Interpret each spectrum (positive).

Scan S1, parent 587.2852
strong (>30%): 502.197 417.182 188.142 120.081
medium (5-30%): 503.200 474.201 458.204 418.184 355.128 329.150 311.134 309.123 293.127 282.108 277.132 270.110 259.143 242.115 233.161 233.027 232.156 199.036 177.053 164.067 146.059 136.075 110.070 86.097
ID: Likely formula C33H38N4O6 ([M+H]+, ion C33H39N4O6+). Class: Carboxylic acids and derivatives. Eluted at 252 s.
Assigned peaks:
- 458.204: C27H28N3O4+
- 417.182: C30H25O2+
- 355.128: C19H19N2O5+
- 311.134: C13H19N4O5+
- 293.127: C18H17N2O2+
- 277.132: C18H17N2O+
- 270.110: C16H16NO3+
- 259.143: C15H19N2O2+
- 232.156: C14H20N2O+•
- 188.142: C13H18N+
- 177.053: C10H9O3+
- 146.059: C9H8NO+
- 136.075: C8H10NO+
- 120.081: C8H10N+
- 110.070: C5H8N3+

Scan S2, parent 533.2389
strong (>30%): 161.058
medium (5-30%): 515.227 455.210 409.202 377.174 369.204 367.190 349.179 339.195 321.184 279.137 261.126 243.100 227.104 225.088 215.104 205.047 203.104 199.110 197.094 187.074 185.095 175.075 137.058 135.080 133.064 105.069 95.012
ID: [M+H]+ of C28H36O10; a weak lead is Nomilinic acid, CC(=O)OC(CC(=O)O)C1(C)C(C(C)(C)O)CC(=O)C2(C)C1CCC1(C)C(c3ccoc3)OC(=O)C3OC312 or something close to it. Eluted at 256 s.
Possible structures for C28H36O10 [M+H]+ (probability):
- Nomilinic acid, CC(=O)OC(CC(=O)O)C1(C)C(C(C)(C)O)CC(=O)C2(C)C1CCC1(C)C(c3ccoc3)OC(=O)C3OC312, p=0.40
- CC(=O)OC(C)(C)C1C(=O)CC2(C)C(CCC3(C)C(c4ccoc4)OC(=O)C4OC432)C1(C)C(O)CC(=O)O, p=0.06
- CC(=O)OC1CC2C(C)(C)OC(=O)CC(O)C2(C)C2C(O)CC3(C)C(c4ccoc4)OC(=O)C4OC43C12C, p=0.05
- something else, p=0.49
Assigned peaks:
- 515.227: C28H35O9+ (loss of H2O)
- 369.204: C23H29O4+
- 367.190: C23H27O4+
- 349.179: C23H25O3+
- 339.195: C22H27O3+
- 321.184: C22H25O2+
- 279.137: C19H19O2+
- 261.126: C19H17O+
- 243.100: C15H15O3+
- 227.104: C15H15O2+
- 215.104: C14H15O2+
- 205.047: C11H9O4+
- 203.104: C13H15O2+
- 199.110: C14H15O+
- 197.094: C14H13O+
- 187.074: C12H11O2+
- 185.095: C13H13O+
- 175.075: C11H11O2+
- 161.058: C10H9O2+
- 137.058: C8H9O2+
- 135.080: C9H11O+
- 133.064: C9H9O+
- 105.069: C8H9+
- 95.012: C5H3O2+

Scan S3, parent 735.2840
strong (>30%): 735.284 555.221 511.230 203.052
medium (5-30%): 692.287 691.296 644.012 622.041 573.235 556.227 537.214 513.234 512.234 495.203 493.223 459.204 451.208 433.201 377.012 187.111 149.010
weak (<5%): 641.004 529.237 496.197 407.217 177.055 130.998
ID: [M+Na]+ of C34H48O16; a weak lead is Nomilinic acid glycoside, CC(=O)OC(CC(=O)O)C1(C)C(C(C)(C)O)CC(=O)C2(C)C1CCC(C)(C(OC1OC(CO)C(O)C(O)C1O)c1ccoc1)C21OC1C(=O)O or something close to it. Eluted at 257 s.
Possible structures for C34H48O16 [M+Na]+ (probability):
- Nomilinic acid glycoside, CC(=O)OC(CC(=O)O)C1(C)C(C(C)(C)O)CC(=O)C2(C)C1CCC(C)(C(OC1OC(CO)C(O)C(O)C1O)c1ccoc1)C21OC1C(=O)O, p=0.15
- something else, p=0.85
Assigned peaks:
- 735.284: C34H48NaO16+ precursor
- 555.221: C21H40NaO15+
- 459.204: C18H35O13+
- 433.201: C18H34NaO10+
- 377.012: C16H9O11+
- 203.052: C6H12NaO6+
- 187.111: C13H15O+

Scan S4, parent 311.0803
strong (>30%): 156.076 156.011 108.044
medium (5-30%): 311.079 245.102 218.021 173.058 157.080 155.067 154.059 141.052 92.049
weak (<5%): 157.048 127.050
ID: [M+H]+ of C12H14N4O4S, probably Sulfadimethoxine, COc1cc(NS(=O)(=O)c2ccc(N)cc2)nc(OC)n1. Class: Benzene and substituted derivatives. Eluted at 261 s.
Possible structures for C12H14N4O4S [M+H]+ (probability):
- Sulfadimethoxine, COc1cc(NS(=O)(=O)c2ccc(N)cc2)nc(OC)n1, p=0.79
- sulphamoprine, COc1cc(OC)nc(NS(=O)(=O)c2ccc(N)cc2)n1, p=0.09
- Sulfadoxine, COc1ncnc(NS(=O)(=O)c2ccc(N)cc2)c1OC, p=0.05
- something else, p=0.07
Assigned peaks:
- 311.079: C12H15N4O4S+ precursor
- 245.102: C12H13N4O2+ (loss of H2O2S)
- 218.021: C6H8N3O4S+ (loss of C6H7N)
- 156.076: C6H10N3O2+
- 156.011: C6H6NO2S+
- 154.059: C6H8N3O2+
- 127.050: C5H7N2O2+
- 108.044: C6H6NO+
- 92.049: C6H6N+

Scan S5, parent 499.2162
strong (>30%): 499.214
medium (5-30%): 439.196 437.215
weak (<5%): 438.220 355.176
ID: Best ion formula, uncertain: C22H36NaO11+. This scan alone may not settle the call. Eluted at 263 s.

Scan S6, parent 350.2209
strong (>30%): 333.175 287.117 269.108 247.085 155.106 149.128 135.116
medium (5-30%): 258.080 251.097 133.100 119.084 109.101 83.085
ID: Fragments with one fitting formula: 155.106 C9H15O2+, 135.116 C10H15+, 133.100 C10H13+, 119.084 C9H11+, 109.101 C8H13+, 83.085 C6H11+. Eluted at 311 s.

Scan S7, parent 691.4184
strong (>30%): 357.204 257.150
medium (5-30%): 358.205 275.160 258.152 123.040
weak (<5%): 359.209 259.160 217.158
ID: Best ion formula, uncertain: C40H60NaO8+. Class: Prenol lipids. Eluted at 423 s.
Assigned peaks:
- 357.204: C22H29O4+
- 275.160: C15H24NaO3+
- 257.150: C15H22NaO2+

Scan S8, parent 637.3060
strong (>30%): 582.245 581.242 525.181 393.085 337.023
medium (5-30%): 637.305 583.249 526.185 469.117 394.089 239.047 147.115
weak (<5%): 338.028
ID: Best ion formula, uncertain: C33H51O8P2+. Eluted at 527 s.
Possible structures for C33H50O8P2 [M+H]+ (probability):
- CC(C)(C)c1ccc(OP2(=O)OCC3(CO2)COP(=O)(Oc2ccc(C(C)(C)C)cc2C(C)(C)C)OC3)c(C(C)(C)C)c1, p=0.47
- something else, p=0.53
Assigned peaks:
- 637.305: C33H51O8P2+ precursor
- 581.242: C29H43O8P2+ (loss of C4H8)
- 469.117: C21H27O8P2+
- 393.085: C15H23O8P2+
- 147.115: C11H15+

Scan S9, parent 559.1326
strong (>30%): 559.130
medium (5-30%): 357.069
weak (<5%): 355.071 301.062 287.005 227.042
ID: Reads as siloxane background ion. This scan alone may not settle the call. Eluted at 536 s.

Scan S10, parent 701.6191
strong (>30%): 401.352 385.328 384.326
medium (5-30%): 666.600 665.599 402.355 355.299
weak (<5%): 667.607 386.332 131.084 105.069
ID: Best ion formula, uncertain: C44H81N2O4+. Class: Fatty Acyls. Eluted at 574 s.
Possible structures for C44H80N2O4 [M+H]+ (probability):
- CCCCCCC(O)CCCCCCCCCCC(=O)NCc1cccc(CNC(=O)CCCCCCCCCCC(O)CCCCCC)c1, p=0.28
- CCCCCCC(O)CCCCCCCCCCC(=O)NCc1ccc(CNC(=O)CCCCCCCCCCC(O)CCCCCC)cc1, p=0.17
- CCCCCCCC(O)CCCCCCCCCC(=O)NCc1cccc(CNC(=O)CCCCCCCCCC(O)CCCCCCC)c1, p=0.03
- something else, p=0.52
Assigned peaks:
- 666.600: C44H78N2O2+•
- 401.352: C26H45N2O+
- 384.326: C26H42NO+
- 355.299: C25H39O+
- 131.084: C10H11+

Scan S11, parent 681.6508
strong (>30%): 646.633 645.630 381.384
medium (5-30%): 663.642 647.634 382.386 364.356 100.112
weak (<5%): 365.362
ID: [M+H]+ of C42H84N2O4; a weak lead is CCCCCCC(O)CCCCCCCCCCC(=O)NCCCCCCNC(=O)CCCCCCCCCCC(O)CCCCCC or something close to it. Class: Fatty Acyls. Eluted at 578 s.
Possible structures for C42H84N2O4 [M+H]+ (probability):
- CCCCCCC(O)CCCCCCCCCCC(=O)NCCCCCCNC(=O)CCCCCCCCCCC(O)CCCCCC, p=0.51
- CCCCCCCCC(O)CCCCCCCCC(=O)NCCCCCCNC(=O)CCCCCCCCC(O)CCCCCCCC, p=0.04
- something else, p=0.45
Assigned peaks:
- 381.384: C24H49N2O+
- 364.356: C24H46NO+
- 100.112: C6H14N+

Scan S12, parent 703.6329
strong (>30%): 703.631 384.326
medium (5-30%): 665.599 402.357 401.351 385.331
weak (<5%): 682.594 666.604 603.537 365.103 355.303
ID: [M+H]+ of C44H82N2O4; a weak lead is CCCCCCCCC=CCCCCCCCC(=O)OCC(CN1CCN(C)CC1)OC(=O)CCCCCCCC=CCCCCCCCC or something close to it. This scan alone may not settle the call. Eluted at 578 s.
Possible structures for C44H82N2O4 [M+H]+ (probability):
- CCCCCCCCC=CCCCCCCCC(=O)OCC(CN1CCN(C)CC1)OC(=O)CCCCCCCC=CCCCCCCCC, p=0.66
- something else, p=0.34
Assigned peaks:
- 703.631: C44H83N2O4+ precursor
- 603.537: C42H69NO+•
- 401.351: C26H45N2O+
- 384.326: C26H42NO+

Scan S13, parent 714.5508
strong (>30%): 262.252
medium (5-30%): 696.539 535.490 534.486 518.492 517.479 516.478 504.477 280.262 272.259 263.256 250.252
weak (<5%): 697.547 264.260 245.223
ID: Tentatively the lipid HexCer 34:2;O3 (C40H75NO9, [M+H]+). Eluted at 594 s.
Assigned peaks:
- 696.539: C40H74NO8+ (loss of H2O)
- 534.486: C34H64NO3+
- 518.492: C34H64NO2+
- 504.477: C33H62NO2+
- 280.262: C18H34NO+
- 272.259: C16H34NO2+
- 262.252: C18H32N+
- 250.252: C17H32N+

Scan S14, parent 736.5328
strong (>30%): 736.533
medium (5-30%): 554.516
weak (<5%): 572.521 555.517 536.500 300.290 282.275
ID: Best ion formula, uncertain: C42H74NO9+. This scan alone may not settle the call. Eluted at 595 s.
Assigned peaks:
- 736.533: C42H74NO9+ precursor
- 572.521: C34H70NO5+
- 536.500: C34H66NO3+
- 300.290: C18H38NO2+

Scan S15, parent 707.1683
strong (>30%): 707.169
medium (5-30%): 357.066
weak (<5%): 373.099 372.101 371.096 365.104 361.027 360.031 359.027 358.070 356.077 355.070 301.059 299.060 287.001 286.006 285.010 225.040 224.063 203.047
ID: Reads as siloxane background ion. This scan alone may not settle the call. Eluted at 600 s.

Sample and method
Source given for the study: food metagenome
Instrument: maXis
Method: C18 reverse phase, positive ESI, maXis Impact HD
Material: beverage
Extract: ethanol-water
Title: GFOP - Food - Plate1-26;28
